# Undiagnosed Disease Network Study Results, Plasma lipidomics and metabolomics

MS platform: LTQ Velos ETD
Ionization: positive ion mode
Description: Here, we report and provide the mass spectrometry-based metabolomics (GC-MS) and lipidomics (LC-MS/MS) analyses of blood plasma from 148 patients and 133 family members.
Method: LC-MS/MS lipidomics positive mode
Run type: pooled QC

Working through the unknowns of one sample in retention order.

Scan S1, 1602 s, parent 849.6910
(95.0851 | 11) C7H11+
(109.1011 | 9) C8H13+
(545.4565 | 13) C35H61O4+
(547.4717 | 117)
(549.4872 | 23)
(567.4397 | 16)
(569.4542 | 123)
(571.4703 | 29)
(573.4879 | 33) C37H65O4+
(593.4552 | 16) C37H62NaO4+
(595.4695 | 42)
(599.5029 | 56)
(621.4856 | 77) C39H66NaO4+
(849.6931 | 999) precursor
Call: Best ion formula, uncertain: C53H94NaO6+.

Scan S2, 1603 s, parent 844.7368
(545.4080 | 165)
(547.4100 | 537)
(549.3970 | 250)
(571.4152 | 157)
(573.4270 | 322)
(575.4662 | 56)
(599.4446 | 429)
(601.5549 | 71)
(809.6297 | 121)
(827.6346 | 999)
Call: Best ion formula, uncertain: C53H98NO6+. Much of the strong signal is not assigned to this ion.

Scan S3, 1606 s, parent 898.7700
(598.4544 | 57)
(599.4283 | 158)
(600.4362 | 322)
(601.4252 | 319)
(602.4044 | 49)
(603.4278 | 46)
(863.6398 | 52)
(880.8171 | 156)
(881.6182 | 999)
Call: Best ion formula, uncertain: C57H102NO6+. What was isolated is the M+2 isotope of that ion.

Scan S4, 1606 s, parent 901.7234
(95.0853 | 17) C7H11+
(109.1010 | 12) C8H13+
(263.2370 | 21) C18H31O+
(303.2292 | 17) C18H32NaO2+
(597.4880 | 21) C39H65O4+
(599.5034 | 217)
(600.5074 | 37)
(601.5184 | 22)
(619.4705 | 30)
(621.4858 | 293)
(622.4890 | 60)
(623.5020 | 30)
(901.7245 | 999) precursor
Call: Best ion formula, uncertain: C57H98NaO6+.

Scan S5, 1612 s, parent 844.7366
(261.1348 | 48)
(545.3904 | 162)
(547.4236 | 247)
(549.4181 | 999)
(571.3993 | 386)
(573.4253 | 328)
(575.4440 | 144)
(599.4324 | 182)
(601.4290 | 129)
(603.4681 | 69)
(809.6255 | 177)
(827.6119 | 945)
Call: Ion formula C53H98NO6+; adduct and structure open. A better scan would help confirm this. Much of the strong signal is not assigned to this ion.

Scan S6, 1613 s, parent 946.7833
(339.2992 | 114)
(599.4811 | 174) C42H63O2+
(601.4841 | 999) C38H65O5+
(623.5071 | 97)
(625.5063 | 827) C40H67NO4+•
(627.5255 | 59)
(647.4883 | 162) C42H65NO4+•
(649.4547 | 142)
(673.5446 | 57)
(911.7067 | 59)
(929.7029 | 630)
Call: Best ion formula, uncertain: C61H104NO6+.

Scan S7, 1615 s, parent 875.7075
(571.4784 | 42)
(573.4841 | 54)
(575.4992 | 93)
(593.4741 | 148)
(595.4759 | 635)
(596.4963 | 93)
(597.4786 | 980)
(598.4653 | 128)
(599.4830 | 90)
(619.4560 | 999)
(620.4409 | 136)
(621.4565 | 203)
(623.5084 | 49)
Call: Best ion formula, uncertain: C55H96NaO6+. A better scan would help confirm this.

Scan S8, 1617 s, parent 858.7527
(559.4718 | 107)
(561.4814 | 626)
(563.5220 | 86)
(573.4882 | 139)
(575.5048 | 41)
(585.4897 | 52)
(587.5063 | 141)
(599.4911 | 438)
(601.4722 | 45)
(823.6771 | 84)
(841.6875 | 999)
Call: Ion formula C54H100NO6+; adduct and structure open. A better scan would help confirm this. Much of the strong signal is not assigned to this ion.

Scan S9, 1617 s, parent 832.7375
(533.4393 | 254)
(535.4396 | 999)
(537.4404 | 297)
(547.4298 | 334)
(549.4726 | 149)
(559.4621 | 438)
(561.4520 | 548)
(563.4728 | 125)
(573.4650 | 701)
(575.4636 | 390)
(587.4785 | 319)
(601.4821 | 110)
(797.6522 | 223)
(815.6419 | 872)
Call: Ion formula C52H98NO6+; adduct and structure open. A better scan would help confirm this.

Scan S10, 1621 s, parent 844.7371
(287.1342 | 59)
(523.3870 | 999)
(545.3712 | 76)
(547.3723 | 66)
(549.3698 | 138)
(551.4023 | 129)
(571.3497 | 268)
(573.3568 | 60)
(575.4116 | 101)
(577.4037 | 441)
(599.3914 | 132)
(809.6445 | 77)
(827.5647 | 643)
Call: Best ion formula, uncertain: C53H98NO6+. Much of the strong signal is not assigned to this ion.

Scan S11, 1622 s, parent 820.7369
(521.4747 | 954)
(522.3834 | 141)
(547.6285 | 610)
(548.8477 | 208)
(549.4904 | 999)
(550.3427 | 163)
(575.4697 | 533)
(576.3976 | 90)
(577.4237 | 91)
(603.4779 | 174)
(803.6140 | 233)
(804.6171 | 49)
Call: Best ion formula, uncertain: C51H98NO6+.

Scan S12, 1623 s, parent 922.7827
(287.2280 | 45)
(575.5018 | 198) C37H67O4+
(599.5291 | 59)
(601.5075 | 987) C38H67NO4+•
(623.4928 | 214) C40H65NO4+•
(625.4821 | 288) C40H65O5+
(649.4961 | 210)
(887.7075 | 75)
(905.6937 | 999)
Call: Ion formula C59H104NO6+; adduct and structure open. Likely class: Glycerolipids. A better scan would help confirm this.

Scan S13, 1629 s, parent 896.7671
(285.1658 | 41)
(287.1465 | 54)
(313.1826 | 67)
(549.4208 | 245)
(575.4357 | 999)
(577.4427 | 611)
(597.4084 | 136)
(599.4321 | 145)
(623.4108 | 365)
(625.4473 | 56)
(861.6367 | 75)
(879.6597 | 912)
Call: Best ion formula, uncertain: C57H102NO6+.

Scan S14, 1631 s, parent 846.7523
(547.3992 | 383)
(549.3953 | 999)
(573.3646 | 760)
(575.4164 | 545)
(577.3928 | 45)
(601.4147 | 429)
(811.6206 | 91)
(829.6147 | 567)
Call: Ion formula C53H100NO6+; adduct and structure open. A better scan would help confirm this. Much of the strong signal is not assigned to this ion.

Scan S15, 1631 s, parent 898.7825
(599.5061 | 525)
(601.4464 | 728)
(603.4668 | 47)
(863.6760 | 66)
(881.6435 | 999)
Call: Best ion formula, uncertain: C57H104NO6+.

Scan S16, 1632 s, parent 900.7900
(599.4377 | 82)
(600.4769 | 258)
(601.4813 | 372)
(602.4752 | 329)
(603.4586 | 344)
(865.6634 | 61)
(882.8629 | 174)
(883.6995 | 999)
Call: Best ion formula, uncertain: C57H104NO6+. What was isolated is the M+2 isotope of that ion.

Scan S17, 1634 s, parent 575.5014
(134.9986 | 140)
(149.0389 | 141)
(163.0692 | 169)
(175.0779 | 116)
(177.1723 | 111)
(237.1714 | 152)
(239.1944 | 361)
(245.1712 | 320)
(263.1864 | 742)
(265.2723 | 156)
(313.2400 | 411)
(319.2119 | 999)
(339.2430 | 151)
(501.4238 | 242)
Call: Ion formula C37H67O4+; adduct and structure open. A better scan would help confirm this. Much of the strong signal is not assigned to this ion.

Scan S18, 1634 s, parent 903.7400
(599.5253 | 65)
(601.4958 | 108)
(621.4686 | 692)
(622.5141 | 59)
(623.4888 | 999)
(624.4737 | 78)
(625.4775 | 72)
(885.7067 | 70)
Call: Ion formula C57H100NaO6+; adduct and structure open. A better scan would help confirm this. Much of the strong signal is not assigned to this ion.

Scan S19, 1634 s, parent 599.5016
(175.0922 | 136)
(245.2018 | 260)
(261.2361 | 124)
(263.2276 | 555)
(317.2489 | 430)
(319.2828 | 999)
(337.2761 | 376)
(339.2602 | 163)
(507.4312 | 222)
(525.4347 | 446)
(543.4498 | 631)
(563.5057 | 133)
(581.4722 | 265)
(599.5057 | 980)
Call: Best ion formula, uncertain: C39H67O4+.

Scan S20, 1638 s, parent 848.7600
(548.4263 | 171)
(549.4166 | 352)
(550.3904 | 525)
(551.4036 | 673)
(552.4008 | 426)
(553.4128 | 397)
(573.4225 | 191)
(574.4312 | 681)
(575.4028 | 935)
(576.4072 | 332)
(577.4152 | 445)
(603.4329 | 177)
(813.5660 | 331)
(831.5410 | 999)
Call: Best ion formula, uncertain: C53H100NO6+. What was isolated is the M+2 isotope of that ion.

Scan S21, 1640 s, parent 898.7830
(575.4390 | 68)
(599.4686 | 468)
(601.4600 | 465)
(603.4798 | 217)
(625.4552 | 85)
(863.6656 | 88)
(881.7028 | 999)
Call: Best ion formula, uncertain: C57H104NO6+. A better scan would help confirm this. Much of the strong signal is not assigned to this ion.

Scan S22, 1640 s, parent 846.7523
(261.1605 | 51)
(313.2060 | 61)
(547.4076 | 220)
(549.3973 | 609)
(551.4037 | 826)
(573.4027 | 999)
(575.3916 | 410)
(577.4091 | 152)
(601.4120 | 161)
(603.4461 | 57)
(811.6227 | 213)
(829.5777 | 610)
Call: Best ion formula, uncertain: C53H100NO6+. Much of the strong signal is not assigned to this ion.

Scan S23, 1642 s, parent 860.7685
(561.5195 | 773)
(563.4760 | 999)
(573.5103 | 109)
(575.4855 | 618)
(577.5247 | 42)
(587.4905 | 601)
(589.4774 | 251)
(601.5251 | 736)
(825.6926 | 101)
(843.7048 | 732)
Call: Ion formula C54H102NO6+; adduct and structure open.

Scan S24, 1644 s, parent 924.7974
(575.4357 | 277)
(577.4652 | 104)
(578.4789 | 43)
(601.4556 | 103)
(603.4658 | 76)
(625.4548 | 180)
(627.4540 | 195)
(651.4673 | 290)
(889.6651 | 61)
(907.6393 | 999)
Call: Ion formula C59H106NO6+; adduct and structure open. A better scan would help confirm this. Much of the strong signal is not assigned to this ion.

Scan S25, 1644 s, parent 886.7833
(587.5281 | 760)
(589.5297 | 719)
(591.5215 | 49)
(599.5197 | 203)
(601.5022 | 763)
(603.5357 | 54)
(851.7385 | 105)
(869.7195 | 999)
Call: Best ion formula, uncertain: C56H104NO6+.

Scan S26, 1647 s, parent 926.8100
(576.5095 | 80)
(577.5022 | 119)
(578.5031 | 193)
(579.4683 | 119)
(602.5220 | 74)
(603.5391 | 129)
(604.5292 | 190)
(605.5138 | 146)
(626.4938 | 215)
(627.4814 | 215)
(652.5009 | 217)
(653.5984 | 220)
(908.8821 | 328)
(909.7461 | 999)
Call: Best ion formula, uncertain: C59H106NO6+. What was isolated is the M+2 isotope of that ion.

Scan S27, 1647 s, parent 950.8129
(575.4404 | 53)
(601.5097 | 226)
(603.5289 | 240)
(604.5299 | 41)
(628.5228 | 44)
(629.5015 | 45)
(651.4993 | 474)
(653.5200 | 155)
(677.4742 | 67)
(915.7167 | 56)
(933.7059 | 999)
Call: Ion formula C61H108NO6+; adduct and structure open. A better scan would help confirm this.

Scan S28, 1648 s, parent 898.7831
(287.1518 | 60)
(575.4646 | 120) C36H63O5+
(577.4470 | 999) C35H61O6+
(599.4111 | 182)
(601.4108 | 73)
(603.4647 | 57)
(625.4315 | 232)
(863.6196 | 48)
(881.6313 | 589)
Call: Best ion formula, uncertain: C57H104NO6+.

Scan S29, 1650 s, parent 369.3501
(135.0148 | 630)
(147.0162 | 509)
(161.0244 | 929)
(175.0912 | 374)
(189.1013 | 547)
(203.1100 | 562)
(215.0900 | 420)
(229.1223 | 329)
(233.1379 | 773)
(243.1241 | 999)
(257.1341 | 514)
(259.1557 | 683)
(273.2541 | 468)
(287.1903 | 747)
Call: Ion formula C27H45+; adduct and structure open. A better scan would help confirm this. Much of the strong signal is not assigned to this ion.
